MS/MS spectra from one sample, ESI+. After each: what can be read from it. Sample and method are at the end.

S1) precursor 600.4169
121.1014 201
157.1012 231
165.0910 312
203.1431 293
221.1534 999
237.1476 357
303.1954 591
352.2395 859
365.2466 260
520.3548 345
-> Small ions: 157.1012 C12H13+, 121.1014 C9H13+. No formula scored well. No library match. RT 485 s.

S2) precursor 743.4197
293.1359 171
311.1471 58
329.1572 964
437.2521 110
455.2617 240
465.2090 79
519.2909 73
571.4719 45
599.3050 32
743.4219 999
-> Formula candidates: C36H64NaO14+, score 0.12. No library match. RT 485 s.

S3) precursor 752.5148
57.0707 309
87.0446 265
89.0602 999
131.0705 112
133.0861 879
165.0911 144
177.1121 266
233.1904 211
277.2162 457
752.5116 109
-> [M+NH4]+ of C38H70O13, probably CC(C)(C)CC(C)(C)c1ccc(OCCOCCOCCOCCOCCOCCOCCOCCOCCOCCOCCOCCO)cc1. Likely class: Benzene and substituted derivatives. (p = 0.74). RT 485 s.
Peak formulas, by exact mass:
- 752.5116 precursor
- 277.2162 C18H29O2+ (piece *CCOCCOc1ccc(C(C)(C)CC(C)(C)C)cc1)
- 233.1904 C16H25O+ (piece *CCOc1ccc(C(C)(C)CC(C)(C)C)cc1)
- 177.1121 C8H17O4+ (piece *CCOCCOCCOCCO)
- 165.0911 C10H13O2+
- 133.0861 C6H13O3+ (piece *CCOCCOCCO)
- 131.0705 C6H11O3+
- 89.0602 C4H9O2+ (piece *CCOCCO)
- 87.0446 C4H7O2+
- 57.0707 C4H9+ (piece *C(C)(C)C)
Ranked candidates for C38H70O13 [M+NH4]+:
- CC(C)(C)CC(C)(C)c1ccc(OCCOCCOCCOCCOCCOCCOCCOCCOCCOCCOCCOCCO)cc1 0.74
- CCCCCCCCc1ccc(OCCOCCOCCOCCOCCOCCOCCOCCOCCOCCOCCOCCO)cc1 0.04
- none of these 0.22

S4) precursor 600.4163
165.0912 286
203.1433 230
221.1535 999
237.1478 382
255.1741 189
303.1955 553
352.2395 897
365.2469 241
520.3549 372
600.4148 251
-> Small ions: 165.0912 C10H13O2+. No formula scored well. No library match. RT 486 s.

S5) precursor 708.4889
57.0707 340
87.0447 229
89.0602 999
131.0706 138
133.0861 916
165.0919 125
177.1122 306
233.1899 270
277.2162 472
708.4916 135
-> Tentatively Octoxynol-11, CC(C)(C)CC(C)(C)c1ccc(OCCOCCOCCOCCOCCOCCOCCOCCOCCOCCOCCO)cc1 (C36H66O12, [M+NH4]+). (p = 0.57). RT 487 s.
Peak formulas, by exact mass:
- 708.4916 precursor
- 277.2162 C18H29O2+
- 233.1899 C16H25O+
- 177.1122 C8H17O4+
- 165.0919 C10H13O2+
- 133.0861 C6H13O3+
- 131.0706 C6H11O3+
- 89.0602 C4H9O2+
- 87.0447 C4H7O2+
- 57.0707 C4H9+
Ranked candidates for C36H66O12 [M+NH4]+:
- Octoxynol-11, CC(C)(C)CC(C)(C)c1ccc(OCCOCCOCCOCCOCCOCCOCCOCCOCCOCCOCCO)cc1 0.57
- CCCCCCCCc1ccc(OCCOCCOCCOCCOCCOCCOCCOCCOCCOCCOCCO)cc1 0.08
- none of these 0.35

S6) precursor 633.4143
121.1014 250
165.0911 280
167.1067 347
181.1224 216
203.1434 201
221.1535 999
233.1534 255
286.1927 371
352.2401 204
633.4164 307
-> Best ion formula, uncertain: C40H57O6+. (p = 0.64). RT 487 s.
Peak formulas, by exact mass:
- 633.4164 precursor
- 352.2401 C24H32O2+•
- 286.1927 C19H26O2+•
- 233.1534 C15H21O2+
- 221.1535 C14H21O2+
- 203.1434 C14H19O+
- 181.1224 C11H17O2+
- 167.1067 C10H15O2+
- 165.0911 C10H13O2+
- 121.1014 C9H13+

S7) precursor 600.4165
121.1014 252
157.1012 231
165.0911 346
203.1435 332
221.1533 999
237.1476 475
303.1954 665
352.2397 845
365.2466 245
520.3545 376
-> Small ions: 165.0911 C10H13O2+, 157.1012 C12H13+, 121.1014 C9H13+. No formula scored well. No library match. RT 487 s.

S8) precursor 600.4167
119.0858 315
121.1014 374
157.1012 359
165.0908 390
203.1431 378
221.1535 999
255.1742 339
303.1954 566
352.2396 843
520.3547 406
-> Small ions: 157.1012 C12H13+, 121.1014 C9H13+, 119.0858 C9H11+. Formula candidates: C36H59NO4P+, score 0.10. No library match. RT 488 s.

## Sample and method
Sample origin: Kerria japonica
MS platform: Orbitrap Fusion
Preparation in this study: Methanolic extracts of plant tissue analysed on an Orbitrap Fusion mass spectrometer.
Extract: methanol
Method: Orbitrap Fusion
Material: leaf
Project: Moroidin producing plant extracts
